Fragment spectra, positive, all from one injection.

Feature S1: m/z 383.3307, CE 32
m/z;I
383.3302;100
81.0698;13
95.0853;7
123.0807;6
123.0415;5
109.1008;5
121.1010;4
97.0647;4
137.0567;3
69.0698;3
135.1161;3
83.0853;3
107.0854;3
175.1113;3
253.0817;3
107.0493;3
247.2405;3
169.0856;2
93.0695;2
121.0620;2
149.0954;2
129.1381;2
Best ion formula, uncertain: C27H43O+. Estimated probability 0.83. The spectrum may be mixed. Elutes at 12.4 min.
Ranked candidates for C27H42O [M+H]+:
  Cholest-4,6-Dien-3-One, CC(C)CCCC(C)C1CCC2C3C=CC4=CC(=O)CCC4(C)C3CCC12C 0.47
  3,5-cholestadien-7-one, CC(C)CCCC(C)C1CCC2C3C(=O)C=C4C=CCCC4(C)C3CCC12C 0.22
  none of these 0.31
Peak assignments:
  m/z 69.0698 C5H9+
  m/z 81.0698 C6H9+
  m/z 83.0853 C6H11+
  m/z 93.0695 C7H9+
  m/z 95.0853 C7H11+
  m/z 97.0647 C6H9O+
  m/z 107.0493 C7H7O+
  m/z 107.0854 C8H11+
  m/z 109.1008 C8H13+
  m/z 135.1161 C10H15+
  m/z 149.0954 C10H13O+
  m/z 175.1113 C12H15O+
  m/z 247.2405 C18H31+
  m/z 383.3302 precursor

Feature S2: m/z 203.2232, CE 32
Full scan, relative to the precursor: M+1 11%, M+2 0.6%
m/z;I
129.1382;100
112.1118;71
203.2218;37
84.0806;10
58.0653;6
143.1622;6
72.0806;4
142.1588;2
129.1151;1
C10H27N4+; most likely C10H26N4 as [M+H]+. No structure assigned. Estimated probability 1.00. Elutes at 12.5 min.
Ranked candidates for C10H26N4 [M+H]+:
  Spermine, NCCCNCCCCNCCCN 0.30
  none of these 0.70
Peak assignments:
  m/z 58.0653 C3H8N+
  m/z 84.0806 C5H10N+
  m/z 129.1382 C7H17N2+ loss of C3H10N2
  m/z 203.2218 precursor

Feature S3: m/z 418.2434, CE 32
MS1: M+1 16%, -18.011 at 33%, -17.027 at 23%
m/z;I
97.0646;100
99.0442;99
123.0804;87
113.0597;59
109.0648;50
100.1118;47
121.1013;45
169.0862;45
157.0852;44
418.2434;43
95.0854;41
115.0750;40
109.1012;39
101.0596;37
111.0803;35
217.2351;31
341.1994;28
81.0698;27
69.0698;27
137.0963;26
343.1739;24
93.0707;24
Best ion formula, uncertain: C20H36NO8+. Another ion of the same compound would help confirm this. Estimated probability 0.76. Elutes at 12.5 min.
Peak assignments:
  m/z 69.0698 C5H9+
  m/z 81.0698 C6H9+
  m/z 93.0707 C7H9+
  m/z 95.0854 C7H11+
  m/z 97.0646 C6H9O+
  m/z 99.0442 C5H7O2+
  m/z 100.1118 C6H14N+
  m/z 101.0596 C5H9O2+
  m/z 109.0648 C7H9O+
  m/z 109.1012 C8H13+
  m/z 111.0803 C7H11O+
  m/z 113.0597 C6H9O2+
  m/z 115.0750 C6H11O2+
  m/z 137.0963 C9H13O+
  m/z 157.0852 C8H13O3+
  m/z 169.0862 C9H13O3+
  m/z 343.1739 C17H27O7+ loss of C3H9NO
  m/z 418.2434 precursor

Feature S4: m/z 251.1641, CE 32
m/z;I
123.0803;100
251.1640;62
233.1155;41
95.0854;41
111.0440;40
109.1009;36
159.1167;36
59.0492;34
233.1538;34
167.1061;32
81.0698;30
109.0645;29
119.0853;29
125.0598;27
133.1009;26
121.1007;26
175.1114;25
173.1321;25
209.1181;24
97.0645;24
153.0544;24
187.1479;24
C15H23O3+; most likely C15H22O3 as [M+H]+. No structure assigned. Estimated probability 0.82. The spectrum may be mixed. Elutes at 12.6 min.
Peak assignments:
  m/z 59.0492 C3H7O+
  m/z 81.0698 C6H9+
  m/z 95.0854 C7H11+
  m/z 97.0645 C6H9O+
  m/z 109.0645 C7H9O+
  m/z 109.1009 C8H13+
  m/z 111.0440 C6H7O2+
  m/z 119.0853 C9H11+
  m/z 125.0598 C7H9O2+
  m/z 133.1009 C10H13+
  m/z 153.0544 C8H9O3+ loss of C7H14
  m/z 159.1167 C12H15+ loss of C3H8O3
  m/z 167.1061 C10H15O2+ loss of C5H8O
  m/z 173.1321 C13H17+ loss of C2H6O3
  m/z 175.1114 C12H15O+ loss of C3H8O2
  m/z 187.1479 C14H19+ loss of CH2O2 + H2O
  m/z 209.1181 C12H17O3+ loss of C3H6
  m/z 233.1538 C15H21O2+ loss of H2O
  m/z 251.1640 precursor

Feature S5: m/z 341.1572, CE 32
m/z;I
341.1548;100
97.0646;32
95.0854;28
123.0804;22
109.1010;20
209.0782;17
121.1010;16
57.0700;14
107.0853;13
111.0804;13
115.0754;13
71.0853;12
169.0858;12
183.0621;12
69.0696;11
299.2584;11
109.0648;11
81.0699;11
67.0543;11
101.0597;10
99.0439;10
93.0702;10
C15H26NaO7+; most likely C15H26O7 as [M+Na]+. No structure assigned. This scan alone may not settle the call. Estimated probability 0.72. The spectrum may be mixed. Elutes at 12.6 min.
Peak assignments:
  m/z 57.0700 C4H9+
  m/z 67.0543 C5H7+
  m/z 69.0696 C5H9+
  m/z 71.0853 C5H11+
  m/z 81.0699 C6H9+
  m/z 93.0702 C7H9+
  m/z 95.0854 C7H11+
  m/z 97.0646 C6H9O+
  m/z 99.0439 C5H7O2+
  m/z 101.0597 C5H9O2+
  m/z 107.0853 C8H11+
  m/z 109.0648 C7H9O+
  m/z 109.1010 C8H13+
  m/z 111.0804 C7H11O+
  m/z 115.0754 C6H11O2+
  m/z 169.0858 C9H13O3+
  m/z 183.0621 C7H12NaO4+
  m/z 209.0782 C9H14NaO4+
  m/z 341.1548 precursor

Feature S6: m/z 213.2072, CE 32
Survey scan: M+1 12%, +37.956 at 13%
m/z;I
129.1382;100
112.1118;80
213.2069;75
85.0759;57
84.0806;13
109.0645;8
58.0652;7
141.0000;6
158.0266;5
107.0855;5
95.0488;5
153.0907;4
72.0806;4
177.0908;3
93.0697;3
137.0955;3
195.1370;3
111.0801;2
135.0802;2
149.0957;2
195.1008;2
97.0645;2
Best ion formula, uncertain: C11H25N4+. Estimated probability 0.78. Elutes at 12.6 min.
Peak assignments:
  m/z 58.0652 C3H8N+
  m/z 72.0806 C4H10N+
  m/z 84.0806 C5H10N+
  m/z 85.0759 C4H9N2+
  m/z 107.0855 C8H11+
  m/z 112.1118 C7H14N+
  m/z 129.1382 C7H17N2+ loss of C4H8N2
  m/z 213.2069 precursor

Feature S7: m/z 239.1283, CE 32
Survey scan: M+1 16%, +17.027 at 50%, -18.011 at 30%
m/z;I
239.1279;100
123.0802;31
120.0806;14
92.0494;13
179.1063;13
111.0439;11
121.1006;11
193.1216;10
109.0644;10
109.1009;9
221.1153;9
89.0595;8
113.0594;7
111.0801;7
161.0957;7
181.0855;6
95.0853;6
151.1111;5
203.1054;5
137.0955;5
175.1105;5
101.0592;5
Precursor loses CH2O2 to 193.1216, C2H4O2 to 179.1063. Small ions: 120.0806 C8H10N+, 109.1009 C8H13+, 95.0853 C7H11+, 92.0494 C6H6N+, 89.0595 C4H9O2+. Possible markers: 120.0806 (phenylalanine immonium), 89.0595 (polyethylene glycol unit). Formula: undetermined. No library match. Elutes at 12.7 min.

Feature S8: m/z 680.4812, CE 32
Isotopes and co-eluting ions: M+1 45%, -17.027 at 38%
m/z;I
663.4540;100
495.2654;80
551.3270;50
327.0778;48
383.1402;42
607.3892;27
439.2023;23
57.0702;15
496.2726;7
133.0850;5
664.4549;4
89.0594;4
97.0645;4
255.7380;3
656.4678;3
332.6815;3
Tentatively Tris(2,4-di-tert-butylphenyl)phosphate, CC(C)(C)c1ccc(OP(=O)(Oc2ccc(C(C)(C)C)cc2C(C)(C)C)Oc2ccc(C(C)(C)C)cc2C(C)(C)C)c(C(C)(C)C)c1 (C42H63O4P, [M+NH4]+). Estimated probability 0.55. Elutes at 12.8 min.
Ranked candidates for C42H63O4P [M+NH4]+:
  Tris(2,4-di-tert-butylphenyl)phosphate, CC(C)(C)c1ccc(OP(=O)(Oc2ccc(C(C)(C)C)cc2C(C)(C)C)Oc2ccc(C(C)(C)C)cc2C(C)(C)C)c(C(C)(C)C)c1 0.55
  none of these 0.45
Peak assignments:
  m/z 57.0702 C4H9+
  m/z 383.1402 C22H24O4P+
  m/z 439.2023 C26H32O4P+
  m/z 495.2654 C30H40O4P+
  m/z 551.3270 C34H48O4P+
  m/z 607.3892 C38H56O4P+ loss of C4H11N
  m/z 663.4540 C42H64O4P+ loss of NH3

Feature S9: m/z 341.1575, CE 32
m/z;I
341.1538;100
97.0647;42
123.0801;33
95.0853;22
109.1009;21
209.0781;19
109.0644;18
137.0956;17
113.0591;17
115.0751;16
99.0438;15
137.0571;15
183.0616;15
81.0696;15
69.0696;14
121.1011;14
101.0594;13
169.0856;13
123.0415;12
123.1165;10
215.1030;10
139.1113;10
Ranked ion formulas (unconfirmed): C15H26NaO7+ 0.52. Top candidate: [M+Na]+ of C15H26O7. If C15H26NaO7+: peaks explained: 209.0781 C9H14NaO4+, 183.0616 C7H12NaO4+, 169.0856 C9H13O3+, 139.1113 C9H15O+, 137.0956 C9H13O+, 137.0571 C6H10NaO2+, 123.0415 C5H8NaO2+, 115.0751 C6H11O2+, 113.0591 C6H9O2+, 109.1009 C8H13+, 109.0644 C7H9O+, 101.0594 C5H9O2+, 99.0438 C5H7O2+, 97.0647 C6H9O+, 95.0853 C7H11+, 81.0696 C6H9+, 69.0696 C5H9+. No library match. The spectrum may be mixed. Elutes at 13.1 min.

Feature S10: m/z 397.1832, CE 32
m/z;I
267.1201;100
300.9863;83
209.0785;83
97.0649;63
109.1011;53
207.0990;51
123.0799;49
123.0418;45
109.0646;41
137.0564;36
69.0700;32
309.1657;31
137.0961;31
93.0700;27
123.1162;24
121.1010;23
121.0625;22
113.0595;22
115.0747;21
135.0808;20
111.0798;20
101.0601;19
C18H30NaO8+; most likely C18H30O8 as [M+Na]+. No structure assigned. This scan alone may not settle the call. Estimated probability 0.86. The spectrum may be mixed. Elutes at 13.1 min.
Peak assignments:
  m/z 69.0700 C5H9+
  m/z 93.0700 C7H9+
  m/z 97.0649 C6H9O+
  m/z 101.0601 C5H9O2+
  m/z 109.0646 C7H9O+
  m/z 109.1011 C8H13+
  m/z 111.0798 C7H11O+
  m/z 113.0595 C6H9O2+
  m/z 115.0747 C6H11O2+
  m/z 121.0625 C6H10NaO+
  m/z 123.0418 C5H8NaO2+
  m/z 135.0808 C9H11O+
  m/z 137.0564 C6H10NaO2+
  m/z 137.0961 C9H13O+
  m/z 207.0990 C10H16NaO3+
  m/z 209.0785 C9H14NaO4+
  m/z 267.1201 C12H20NaO5+
  m/z 309.1657 C15H26NaO5+ loss of C3H4O3

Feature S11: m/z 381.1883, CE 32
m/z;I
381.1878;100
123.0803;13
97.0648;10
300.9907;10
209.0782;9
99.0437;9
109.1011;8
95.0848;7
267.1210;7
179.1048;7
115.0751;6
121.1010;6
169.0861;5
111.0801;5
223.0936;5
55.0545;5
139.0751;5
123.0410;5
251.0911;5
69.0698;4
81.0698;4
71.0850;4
C18H30NaO7+; most likely C18H30O7 as [M+Na]+. No structure assigned. Estimated probability 0.83. The spectrum may be mixed. Elutes at 13.2 min.
Peak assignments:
  m/z 55.0545 C4H7+
  m/z 69.0698 C5H9+
  m/z 71.0850 C5H11+
  m/z 81.0698 C6H9+
  m/z 95.0848 C7H11+
  m/z 97.0648 C6H9O+
  m/z 99.0437 C5H7O2+
  m/z 109.1011 C8H13+
  m/z 111.0801 C7H11O+
  m/z 115.0751 C6H11O2+
  m/z 123.0410 C5H8NaO2+
  m/z 139.0751 C8H11O2+
  m/z 169.0861 C9H13O3+
  m/z 179.1048 C9H16NaO2+
  m/z 209.0782 C9H14NaO4+
  m/z 223.0936 C10H16NaO4+
  m/z 381.1878 precursor

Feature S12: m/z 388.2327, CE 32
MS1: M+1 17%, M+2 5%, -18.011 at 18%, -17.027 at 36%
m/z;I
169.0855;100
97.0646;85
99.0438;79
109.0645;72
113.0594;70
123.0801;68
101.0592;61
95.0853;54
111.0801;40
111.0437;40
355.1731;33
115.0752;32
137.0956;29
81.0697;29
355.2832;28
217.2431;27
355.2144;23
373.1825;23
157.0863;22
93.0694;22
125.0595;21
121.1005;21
Best ion formula, uncertain: C19H34NO7+. Another ion of the same compound would help confirm this. Estimated probability 0.84. Elutes at 13.4 min.
Peak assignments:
  m/z 81.0697 C6H9+
  m/z 93.0694 C7H9+
  m/z 95.0853 C7H11+
  m/z 97.0646 C6H9O+
  m/z 99.0438 C5H7O2+
  m/z 101.0592 C5H9O2+
  m/z 109.0645 C7H9O+
  m/z 111.0437 C6H7O2+
  m/z 111.0801 C7H11O+
  m/z 113.0594 C6H9O2+
  m/z 115.0752 C6H11O2+
  m/z 125.0595 C7H9O2+
  m/z 137.0956 C9H13O+
  m/z 157.0863 C8H13O3+
  m/z 169.0855 C9H13O3+

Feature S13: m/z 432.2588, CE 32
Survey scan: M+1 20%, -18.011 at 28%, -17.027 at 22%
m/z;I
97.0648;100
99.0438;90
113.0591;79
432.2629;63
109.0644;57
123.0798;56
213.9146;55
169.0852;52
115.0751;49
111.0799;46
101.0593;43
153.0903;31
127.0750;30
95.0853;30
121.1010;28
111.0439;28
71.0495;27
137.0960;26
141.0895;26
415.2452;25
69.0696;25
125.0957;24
Ranked ion formulas (unconfirmed): C21H38NO8+ 0.50. If C21H38NO8+: assigned ions: 169.0852 C9H13O3+, 153.0903 C9H13O2+, 137.0960 C9H13O+, 127.0750 C7H11O2+, 125.0957 C8H13O+, 115.0751 C6H11O2+, 113.0591 C6H9O2+, 111.0799 C7H11O+, 111.0439 C6H7O2+, 109.0644 C7H9O+, 101.0593 C5H9O2+, 99.0438 C5H7O2+, 97.0648 C6H9O+, 95.0853 C7H11+, 71.0495 C4H7O+, 69.0696 C5H9+. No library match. Elutes at 13.4 min.

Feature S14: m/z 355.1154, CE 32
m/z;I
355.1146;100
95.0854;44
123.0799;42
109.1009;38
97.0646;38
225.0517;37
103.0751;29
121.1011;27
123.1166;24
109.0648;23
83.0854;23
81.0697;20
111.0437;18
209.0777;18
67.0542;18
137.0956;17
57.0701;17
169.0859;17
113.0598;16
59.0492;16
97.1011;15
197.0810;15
C15H24KO7+; most likely C15H24O7 as [M+K]+. No structure assigned. Another ion of the same compound would help confirm this. Estimated probability 0.84. The spectrum may be mixed. Elutes at 13.4 min.
Peak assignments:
  m/z 57.0701 C4H9+
  m/z 59.0492 C3H7O+
  m/z 67.0542 C5H7+
  m/z 81.0697 C6H9+
  m/z 83.0854 C6H11+
  m/z 95.0854 C7H11+
  m/z 97.0646 C6H9O+
  m/z 97.1011 C7H13+
  m/z 103.0751 C5H11O2+
  m/z 109.0648 C7H9O+
  m/z 109.1009 C8H13+
  m/z 111.0437 C6H7O2+
  m/z 113.0598 C6H9O2+
  m/z 137.0956 C9H13O+
  m/z 169.0859 C9H13O3+
  m/z 197.0810 C10H13O4+
  m/z 225.0517 C9H14KO4+
  m/z 355.1146 precursor

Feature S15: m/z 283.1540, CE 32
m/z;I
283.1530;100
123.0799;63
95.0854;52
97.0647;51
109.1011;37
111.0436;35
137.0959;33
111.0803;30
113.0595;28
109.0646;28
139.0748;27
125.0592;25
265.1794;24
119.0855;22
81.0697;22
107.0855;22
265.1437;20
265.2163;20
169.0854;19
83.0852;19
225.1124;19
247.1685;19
C15H23O5+; most likely C15H22O5 as [M+H]+. No structure assigned. Estimated probability 0.74. The spectrum may be mixed. Elutes at 13.4 min.
Ranked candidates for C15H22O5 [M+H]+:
  artemisinin, CC1CCC2C(C)C(=O)OC3OC4(C)CCC1C32OO4 0.29
  CC(C=CC1(O)C2(C)COC1(C)CC(O)C2)=CC(=O)O 0.09
  CC1CCC23OOC(C)(O2)C2OC3(C1)C(C)C(=O)C2C 0.05
  none of these 0.57
Peak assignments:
  m/z 81.0697 C6H9+
  m/z 83.0852 C6H11+
  m/z 95.0854 C7H11+
  m/z 97.0647 C6H9O+
  m/z 107.0855 C8H11+
  m/z 109.0646 C7H9O+
  m/z 109.1011 C8H13+
  m/z 111.0436 C6H7O2+
  m/z 111.0803 C7H11O+
  m/z 113.0595 C6H9O2+
  m/z 119.0855 C9H11+
  m/z 125.0592 C7H9O2+
  m/z 137.0959 C9H13O+
  m/z 139.0748 C8H11O2+
  m/z 169.0854 C9H13O3+
  m/z 225.1124 C12H17O4+ loss of C3H6O
  m/z 265.1437 C15H21O4+ loss of H2O
  m/z 283.1530 precursor

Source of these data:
Species: Mus musculus
MS platform: Thermo Q Exactive HF hybrid Orbitrap
Material: liver
Medium: standard chow diet
Title: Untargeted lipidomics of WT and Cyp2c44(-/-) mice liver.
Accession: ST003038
